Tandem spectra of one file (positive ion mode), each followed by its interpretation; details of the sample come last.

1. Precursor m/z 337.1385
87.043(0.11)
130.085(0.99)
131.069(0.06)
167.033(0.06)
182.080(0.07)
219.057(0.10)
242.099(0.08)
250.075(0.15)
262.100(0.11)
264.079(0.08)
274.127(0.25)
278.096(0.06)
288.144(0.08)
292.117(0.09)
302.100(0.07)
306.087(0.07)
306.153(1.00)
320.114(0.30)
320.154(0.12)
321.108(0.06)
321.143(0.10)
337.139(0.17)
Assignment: Composition C16H21N2O6+; not identified further. This scan alone may not settle the call. Elutes at 2.4 min.

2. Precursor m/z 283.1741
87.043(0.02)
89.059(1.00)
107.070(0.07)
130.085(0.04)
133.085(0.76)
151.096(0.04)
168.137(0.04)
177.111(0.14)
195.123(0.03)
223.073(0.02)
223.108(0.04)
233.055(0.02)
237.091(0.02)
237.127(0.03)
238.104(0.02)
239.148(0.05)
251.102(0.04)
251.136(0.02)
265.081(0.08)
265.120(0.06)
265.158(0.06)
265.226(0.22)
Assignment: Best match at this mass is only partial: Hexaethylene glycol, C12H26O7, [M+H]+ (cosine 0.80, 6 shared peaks). Tentative formulas, best first: C12H27O7+ (score 0.79, explains 52%). Top candidate: [M+H]+ of C12H26O7. Under C12H27O7+: fragments: 239.148 C10H23O6+, 177.111 C8H17O4+, 133.085 C6H13O3+, 107.070 C4H11O3+, 89.059 C4H9O2+. Elutes at 3.0 min.

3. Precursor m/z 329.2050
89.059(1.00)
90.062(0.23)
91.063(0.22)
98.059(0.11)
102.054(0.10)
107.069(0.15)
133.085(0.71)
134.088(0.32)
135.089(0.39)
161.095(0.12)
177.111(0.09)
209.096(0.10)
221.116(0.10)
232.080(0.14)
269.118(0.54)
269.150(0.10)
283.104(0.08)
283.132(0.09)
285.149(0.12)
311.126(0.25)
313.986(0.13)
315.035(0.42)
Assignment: Low-mass fragments fit 133.085 C6H13O3+, 107.069 C4H11O3+, 102.054 C4H8NO2+, 98.059 C5H8NO+, 89.059 C4H9O2+. Elutes at 3.0 min.

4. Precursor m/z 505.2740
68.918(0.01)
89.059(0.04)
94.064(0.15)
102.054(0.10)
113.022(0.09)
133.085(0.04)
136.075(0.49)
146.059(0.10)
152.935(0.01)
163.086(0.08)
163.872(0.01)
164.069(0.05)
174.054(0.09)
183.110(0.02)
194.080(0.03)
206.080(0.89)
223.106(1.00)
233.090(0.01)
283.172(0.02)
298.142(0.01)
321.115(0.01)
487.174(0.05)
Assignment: Low-mass fragments fit 136.075 C8H10NO+, 113.022 C5H5O3+, 102.054 C4H8NO2+, 94.064 C6H8N+. Elutes at 2.6 min.

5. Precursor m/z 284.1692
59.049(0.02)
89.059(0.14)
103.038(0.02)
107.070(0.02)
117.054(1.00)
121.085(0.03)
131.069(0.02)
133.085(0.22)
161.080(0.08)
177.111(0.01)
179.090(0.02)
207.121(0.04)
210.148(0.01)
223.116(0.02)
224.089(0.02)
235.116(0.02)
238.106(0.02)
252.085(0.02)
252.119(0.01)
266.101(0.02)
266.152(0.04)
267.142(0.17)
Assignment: Tentatively COC(=O)COCCOCCOCCOCCO (C11H22O7, [M+NH4]+). Elutes at 3.0 min.
Peak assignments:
- 89.059 = C4H9O2+
- 117.054 = C5H9O3+
- 133.085 = C6H13O3+
- 207.121 = C9H19O5+
- 267.142 = C11H23O7+
Possible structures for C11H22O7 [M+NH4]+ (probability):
- COC(=O)COCCOCCOCCOCCO 69%
- other 31%

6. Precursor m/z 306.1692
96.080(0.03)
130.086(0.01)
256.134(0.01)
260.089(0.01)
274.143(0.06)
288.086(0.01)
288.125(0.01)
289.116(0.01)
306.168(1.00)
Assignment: Likely formula C17H23NO4 ([M+H]+, ion C17H24NO4+). Elutes at 2.0 min.
Peak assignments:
- 96.080 = C6H10N+
- 130.086 = C6H12NO2+
- 274.143 = C16H20NO3+
- 306.168 = C17H24NO4+ precursor
Possible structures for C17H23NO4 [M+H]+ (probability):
- COC1CC=C2CCN3CCCC4(O)COC(=O)C=C4C23C1 18%
- other 82%

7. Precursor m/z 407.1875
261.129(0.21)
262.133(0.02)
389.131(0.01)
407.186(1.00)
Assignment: Likely formula C16H32O10 ([M+Na]+, ion C16H32NaO10+). Elutes at 2.7 min.
Peak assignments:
- 261.129 = C10H22NaO6+
- 407.186 = C16H32NaO10+ precursor
Possible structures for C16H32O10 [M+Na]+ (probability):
- CC1OC(OCCOCCOCCOCCOCCO)C(O)C(O)C1O (in silico) 11%
- other 89%

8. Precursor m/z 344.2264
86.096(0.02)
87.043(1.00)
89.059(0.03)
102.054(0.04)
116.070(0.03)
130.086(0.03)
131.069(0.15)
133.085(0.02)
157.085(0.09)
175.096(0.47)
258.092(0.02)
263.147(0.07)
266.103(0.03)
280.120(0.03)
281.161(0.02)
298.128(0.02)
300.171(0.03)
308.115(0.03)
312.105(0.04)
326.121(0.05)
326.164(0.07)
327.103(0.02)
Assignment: Likely heptaethylene glycol, OCCOCCOCCOCCOCCOCCOCCO (C14H30O8, [M+NH4]+). Class: Organooxygen compounds. Elutes at 2.4 min.
Peak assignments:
- 87.043 = C4H7O2+
- 131.069 = C6H11O3+
- 157.085 = C8H13O3+
- 175.096 = C8H15O4+
- 263.147 = C12H23O6+
Possible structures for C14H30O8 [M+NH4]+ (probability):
- heptaethylene glycol, OCCOCCOCCOCCOCCOCCOCCO 79%
- other 21%

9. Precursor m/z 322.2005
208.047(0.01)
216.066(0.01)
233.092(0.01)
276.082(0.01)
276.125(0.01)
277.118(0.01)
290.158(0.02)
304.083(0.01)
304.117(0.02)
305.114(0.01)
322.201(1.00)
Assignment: Tentative composition C18H28NO4+. This scan alone may not settle the call. Elutes at 2.0 min.

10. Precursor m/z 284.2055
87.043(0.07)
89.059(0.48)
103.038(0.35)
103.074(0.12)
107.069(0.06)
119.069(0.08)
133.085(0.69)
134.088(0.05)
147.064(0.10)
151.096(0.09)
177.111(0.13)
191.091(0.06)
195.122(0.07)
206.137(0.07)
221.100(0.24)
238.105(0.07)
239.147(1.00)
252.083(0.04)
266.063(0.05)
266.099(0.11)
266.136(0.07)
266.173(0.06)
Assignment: Likely formula C12H26O6 ([M+NH4]+, ion C12H30NO6+). Elutes at 2.3 min.
Peak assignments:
- 87.043 = C4H7O2+
- 89.059 = C4H9O2+
- 103.038 = C4H7O3+
- 103.074 = C5H11O2+
- 107.069 = C4H11O3+
- 119.069 = C5H11O3+
- 133.085 = C6H13O3+
- 147.064 = C6H11O4+
- 151.096 = C6H15O4+
- 195.122 = C8H19O5+
- 206.137 = C9H20NO4+
- 239.147 = C10H23O6+

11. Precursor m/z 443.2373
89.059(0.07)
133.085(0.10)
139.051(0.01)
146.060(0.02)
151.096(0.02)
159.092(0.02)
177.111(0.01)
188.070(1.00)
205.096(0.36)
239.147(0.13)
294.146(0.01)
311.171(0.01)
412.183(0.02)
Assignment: Tentative formulas, best first: C21H35N2O8+ (score 0.65, explains 83%). Under C21H35N2O8+: peaks explained: 239.147 C10H23O6+, 205.096 C11H13N2O2+, 188.070 C11H10NO2+, 133.085 C6H13O3+, 89.059 C4H9O2+. Elutes at 2.2 min.

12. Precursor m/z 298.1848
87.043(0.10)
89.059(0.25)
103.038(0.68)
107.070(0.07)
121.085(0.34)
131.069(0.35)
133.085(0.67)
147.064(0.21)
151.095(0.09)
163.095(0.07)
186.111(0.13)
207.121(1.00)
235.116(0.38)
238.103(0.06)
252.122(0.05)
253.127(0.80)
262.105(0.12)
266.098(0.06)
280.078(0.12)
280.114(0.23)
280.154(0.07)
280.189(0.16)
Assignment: Likely formula C12H24O7 ([M+NH4]+, ion C12H28NO7+). Elutes at 2.2 min.
Peak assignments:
- 87.043 = C4H7O2+
- 89.059 = C4H9O2+
- 103.038 = C4H7O3+
- 107.070 = C4H11O3+
- 121.085 = C5H13O3+
- 131.069 = C6H11O3+
- 133.085 = C6H13O3+
- 147.064 = C6H11O4+
- 151.095 = C6H15O4+
- 163.095 = C7H15O4+
- 186.111 = C9H16NO3+
- 207.121 = C9H19O5+
- 235.116 = C10H19O6+
- 253.127 = C10H21O7+
Possible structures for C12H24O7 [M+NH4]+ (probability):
- CCOC(=O)COCCOCCOCCOCCO 26%
- other 74%

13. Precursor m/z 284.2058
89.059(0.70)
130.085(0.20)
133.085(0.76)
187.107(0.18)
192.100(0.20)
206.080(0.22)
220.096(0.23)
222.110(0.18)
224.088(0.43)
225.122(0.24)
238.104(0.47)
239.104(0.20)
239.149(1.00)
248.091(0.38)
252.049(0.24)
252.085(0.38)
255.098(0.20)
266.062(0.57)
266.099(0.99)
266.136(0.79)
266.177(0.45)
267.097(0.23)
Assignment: Composition C12H30NO6+; not identified further. This scan alone may not settle the call. Elutes at 1.8 min.

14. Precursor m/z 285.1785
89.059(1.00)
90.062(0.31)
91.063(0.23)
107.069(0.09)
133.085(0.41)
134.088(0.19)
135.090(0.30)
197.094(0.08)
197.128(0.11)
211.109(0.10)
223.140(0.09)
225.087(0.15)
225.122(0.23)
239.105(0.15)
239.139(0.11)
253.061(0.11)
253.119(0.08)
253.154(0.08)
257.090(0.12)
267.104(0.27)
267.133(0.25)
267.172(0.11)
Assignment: Low-mass fragments fit 133.085 C6H13O3+, 107.069 C4H11O3+, 89.059 C4H9O2+. Elutes at 2.7 min.

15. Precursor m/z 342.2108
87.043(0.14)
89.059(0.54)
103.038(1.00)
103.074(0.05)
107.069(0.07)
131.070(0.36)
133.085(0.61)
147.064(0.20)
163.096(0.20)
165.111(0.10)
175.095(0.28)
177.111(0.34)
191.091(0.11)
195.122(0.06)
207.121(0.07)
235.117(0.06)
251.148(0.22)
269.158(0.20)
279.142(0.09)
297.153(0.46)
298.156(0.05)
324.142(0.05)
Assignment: Tentatively CCOC(=O)COCCOCCOCCOCCOCCO or a related isomer (C14H28O8, [M+NH4]+). Elutes at 2.7 min.
Peak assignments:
- 87.043 = C4H7O2+
- 89.059 = C4H9O2+
- 103.038 = C4H7O3+
- 103.074 = C5H11O2+
- 107.069 = C4H11O3+
- 131.070 = C6H11O3+
- 133.085 = C6H13O3+
- 147.064 = C6H11O4+
- 163.096 = C7H15O4+
- 165.111 = C7H17O4+
- 175.095 = C8H15O4+
- 177.111 = C8H17O4+
- 195.122 = C8H19O5+
- 207.121 = C9H19O5+
- 251.148 = C11H23O6+
- 269.158 = C11H25O7+
- 279.142 = C12H23O7+
- 297.153 = C12H25O8+
Possible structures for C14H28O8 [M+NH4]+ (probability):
- CCOC(=O)COCCOCCOCCOCCOCCO 42%
- other 58%

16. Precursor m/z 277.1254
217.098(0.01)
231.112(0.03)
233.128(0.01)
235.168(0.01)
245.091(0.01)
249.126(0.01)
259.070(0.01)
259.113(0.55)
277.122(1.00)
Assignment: Likely formula C10H22O7 ([M+Na]+, ion C10H22NaO7+). This scan alone may not settle the call. Elutes at 1.9 min.
Peak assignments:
- 259.113 = C10H20NaO6+
- 277.122 = C10H22NaO7+ precursor

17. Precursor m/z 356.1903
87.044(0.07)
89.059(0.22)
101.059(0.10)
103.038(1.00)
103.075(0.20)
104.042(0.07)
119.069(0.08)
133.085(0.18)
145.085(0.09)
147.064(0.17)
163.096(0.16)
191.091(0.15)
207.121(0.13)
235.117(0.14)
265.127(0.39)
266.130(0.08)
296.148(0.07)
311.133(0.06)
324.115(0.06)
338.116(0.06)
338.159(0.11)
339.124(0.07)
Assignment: Tentatively CCOC(=O)COCCOCCOCCOCCOCC(=O)O or a related isomer (C14H26O9, [M+NH4]+). Elutes at 2.7 min.
Peak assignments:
- 87.044 = C4H7O2+
- 89.059 = C4H9O2+
- 101.059 = C5H9O2+
- 103.038 = C4H7O3+
- 103.075 = C5H11O2+
- 119.069 = C5H11O3+
- 133.085 = C6H13O3+
- 145.085 = C7H13O3+
- 147.064 = C6H11O4+
- 163.096 = C7H15O4+
- 191.091 = C8H15O5+
- 207.121 = C9H19O5+
- 235.117 = C10H19O6+
- 265.127 = C11H21O7+
Possible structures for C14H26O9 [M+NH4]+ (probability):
- CCOC(=O)COCCOCCOCCOCCOCC(=O)O 38%
- other 62%

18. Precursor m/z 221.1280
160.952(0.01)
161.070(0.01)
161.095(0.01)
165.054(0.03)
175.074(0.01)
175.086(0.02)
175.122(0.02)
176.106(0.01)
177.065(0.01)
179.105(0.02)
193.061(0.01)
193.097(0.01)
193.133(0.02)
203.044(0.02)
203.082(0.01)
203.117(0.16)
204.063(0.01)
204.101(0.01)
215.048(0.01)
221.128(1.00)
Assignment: Likely formula C12H16N2O2 ([M+H]+, ion C12H17N2O2+). Elutes at 2.0 min.
Peak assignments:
- 161.095 = C11H13O+
- 175.074 = C11H11O2+
- 175.086 = C10H11N2O+
- 175.122 = C11H15N2+
- 177.065 = C9H9N2O2+
- 179.105 = C11H15O2+
- 193.133 = C11H17N2O+
- 203.117 = C12H15N2O+
- 204.101 = C12H14NO2+
- 221.128 = C12H17N2O2+ precursor
Possible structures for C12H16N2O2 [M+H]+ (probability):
- 4-(5,6,7,8-tetrahydro-1,8-naphthyridin-2-yl)butanoic acid, O=C(O)CCCc1ccc2c(n1)NCCC2 16%
- other 84%

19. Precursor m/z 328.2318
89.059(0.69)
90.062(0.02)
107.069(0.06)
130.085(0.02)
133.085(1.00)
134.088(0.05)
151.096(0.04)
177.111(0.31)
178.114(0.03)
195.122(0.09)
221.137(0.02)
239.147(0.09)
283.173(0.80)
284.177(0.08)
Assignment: Tentatively CCOCCOCCOCCOCCOCCOCCO (C14H30O7, [M+NH4]+). Class: Organooxygen compounds. Elutes at 2.6 min.
Peak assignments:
- 89.059 = C4H9O2+
- 107.069 = C4H11O3+
- 133.085 = C6H13O3+
- 177.111 = C8H17O4+
- 195.122 = C8H19O5+
- 239.147 = C10H23O6+
- 283.173 = C12H27O7+
Possible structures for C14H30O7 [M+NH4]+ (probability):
- CCOCCOCCOCCOCCOCCOCCO 63%
- other 37%

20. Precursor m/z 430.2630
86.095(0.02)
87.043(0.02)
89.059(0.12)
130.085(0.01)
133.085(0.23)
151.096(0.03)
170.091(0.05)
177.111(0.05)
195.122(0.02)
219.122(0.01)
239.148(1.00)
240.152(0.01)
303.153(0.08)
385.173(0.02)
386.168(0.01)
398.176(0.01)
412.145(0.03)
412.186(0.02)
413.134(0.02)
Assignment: Tentative composition C18H40NO10+. This ion alone may not settle the call. Elutes at 2.7 min.
Peak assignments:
- 89.059 = C4H9O2+
- 133.085 = C6H13O3+
- 177.111 = C8H17O4+
- 239.148 = C10H23O6+

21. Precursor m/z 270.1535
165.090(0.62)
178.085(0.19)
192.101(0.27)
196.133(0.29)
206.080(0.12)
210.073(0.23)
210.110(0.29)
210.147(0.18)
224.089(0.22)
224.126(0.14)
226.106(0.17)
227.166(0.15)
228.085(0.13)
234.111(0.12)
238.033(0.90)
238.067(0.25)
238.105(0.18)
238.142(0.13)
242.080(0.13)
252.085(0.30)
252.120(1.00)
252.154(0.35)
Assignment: No annotation. Elutes at 2.2 min.

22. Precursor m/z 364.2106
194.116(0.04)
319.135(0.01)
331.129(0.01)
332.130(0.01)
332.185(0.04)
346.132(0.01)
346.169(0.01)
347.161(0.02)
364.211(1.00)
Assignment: Tentative composition C20H30NO5+. Elutes at 2.8 min.

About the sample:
Source given for the study: environmental samples
Acquired on: LTQ Orbitrap Elite
Material: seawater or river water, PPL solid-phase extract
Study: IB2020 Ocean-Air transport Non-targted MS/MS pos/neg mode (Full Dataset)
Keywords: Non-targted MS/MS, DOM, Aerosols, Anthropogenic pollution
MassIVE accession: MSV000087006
